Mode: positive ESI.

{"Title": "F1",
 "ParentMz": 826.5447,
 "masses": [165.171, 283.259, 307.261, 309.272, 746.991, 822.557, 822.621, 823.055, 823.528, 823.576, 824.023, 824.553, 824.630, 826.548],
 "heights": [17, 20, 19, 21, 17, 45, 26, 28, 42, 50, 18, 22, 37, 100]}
No annotation. It comes off at 553 s.

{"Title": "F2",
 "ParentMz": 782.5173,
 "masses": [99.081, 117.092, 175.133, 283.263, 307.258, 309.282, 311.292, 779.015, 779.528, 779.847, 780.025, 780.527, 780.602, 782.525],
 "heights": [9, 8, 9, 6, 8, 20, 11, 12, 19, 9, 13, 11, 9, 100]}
Fragments with one fitting formula: 99.081 C6H11O+. It comes off at 556 s.

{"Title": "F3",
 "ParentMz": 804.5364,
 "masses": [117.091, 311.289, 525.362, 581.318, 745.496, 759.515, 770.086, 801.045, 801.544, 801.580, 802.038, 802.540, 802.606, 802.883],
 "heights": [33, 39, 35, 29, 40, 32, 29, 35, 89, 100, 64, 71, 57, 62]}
Neutral losses: CH3NO to 759.515. Fragments with one fitting formula: 117.091 C6H13O2+. It comes off at 557 s.
